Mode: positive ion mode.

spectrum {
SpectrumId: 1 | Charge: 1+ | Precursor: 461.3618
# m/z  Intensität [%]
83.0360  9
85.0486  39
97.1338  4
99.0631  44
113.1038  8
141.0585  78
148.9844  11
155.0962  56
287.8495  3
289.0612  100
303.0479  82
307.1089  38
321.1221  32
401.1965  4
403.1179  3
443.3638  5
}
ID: Ion formula probably C29H49O4+. A better scan would help confirm this. Some main peaks are unassigned, so the spectrum may be mixed. tR 26.5 min.

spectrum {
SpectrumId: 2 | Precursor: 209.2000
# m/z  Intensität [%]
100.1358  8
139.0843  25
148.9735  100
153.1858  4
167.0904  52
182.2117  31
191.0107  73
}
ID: Ion formula probably C13H25N2+. A better scan would help confirm this. Some main peaks are unassigned, so the spectrum may be mixed. tR 27.0 min.

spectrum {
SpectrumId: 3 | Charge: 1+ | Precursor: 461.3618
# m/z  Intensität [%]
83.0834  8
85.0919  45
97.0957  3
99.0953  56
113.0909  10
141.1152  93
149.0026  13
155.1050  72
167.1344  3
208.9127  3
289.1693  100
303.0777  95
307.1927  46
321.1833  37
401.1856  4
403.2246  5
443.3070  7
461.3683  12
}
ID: Ion formula probably C29H49O4+. A better scan would help confirm this. Some main peaks are unassigned, so the spectrum may be mixed. tR 26.8 min.

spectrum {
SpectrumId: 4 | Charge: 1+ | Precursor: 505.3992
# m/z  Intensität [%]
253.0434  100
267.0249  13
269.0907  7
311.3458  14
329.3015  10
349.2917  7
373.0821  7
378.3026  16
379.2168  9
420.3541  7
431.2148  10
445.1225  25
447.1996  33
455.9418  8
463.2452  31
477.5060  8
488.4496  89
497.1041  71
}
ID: Ion formula probably C30H53N2O4+. A better scan would help confirm this. Some main peaks are unassigned, so the spectrum may be mixed. tR 26.6 min.

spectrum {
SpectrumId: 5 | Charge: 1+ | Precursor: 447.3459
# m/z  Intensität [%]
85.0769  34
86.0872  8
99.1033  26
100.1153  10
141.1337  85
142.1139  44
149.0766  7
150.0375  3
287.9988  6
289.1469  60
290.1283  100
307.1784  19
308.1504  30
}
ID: Ion formula probably C28H47O4+. A better scan would help confirm this. Some main peaks are unassigned, so the spectrum may be mixed. tR 26.9 min.

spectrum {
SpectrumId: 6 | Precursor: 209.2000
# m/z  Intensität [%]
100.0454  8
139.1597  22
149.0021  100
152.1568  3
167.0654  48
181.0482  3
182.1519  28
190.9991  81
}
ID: Ion formula probably C13H25N2+. A better scan would help confirm this. Some main peaks are unassigned, so the spectrum may be mixed. tR 26.6 min.

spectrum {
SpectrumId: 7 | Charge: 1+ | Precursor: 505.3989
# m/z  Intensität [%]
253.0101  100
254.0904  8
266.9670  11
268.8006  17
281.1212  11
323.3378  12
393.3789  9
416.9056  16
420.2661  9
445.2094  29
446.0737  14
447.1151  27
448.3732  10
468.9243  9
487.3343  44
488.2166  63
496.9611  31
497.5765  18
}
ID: Ion formula probably C30H53N2O4+. A better scan would help confirm this. Some main peaks are unassigned, so the spectrum may be mixed. tR 26.9 min.

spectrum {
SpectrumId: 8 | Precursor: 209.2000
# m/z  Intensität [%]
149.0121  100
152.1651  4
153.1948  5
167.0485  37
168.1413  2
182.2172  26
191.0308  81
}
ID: Ion formula probably C13H25N2+. A better scan would help confirm this. Some main peaks are unassigned, so the spectrum may be mixed. tR 26.8 min.

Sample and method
Source: Homo sapiens
Instrument: LTQ Velos ETD
Preparation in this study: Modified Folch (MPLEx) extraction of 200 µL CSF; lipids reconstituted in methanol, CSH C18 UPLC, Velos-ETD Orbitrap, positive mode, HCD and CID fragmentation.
Material: cerebrospinal fluid
Method: lipidomics LC-MS/MS positive mode
Clinical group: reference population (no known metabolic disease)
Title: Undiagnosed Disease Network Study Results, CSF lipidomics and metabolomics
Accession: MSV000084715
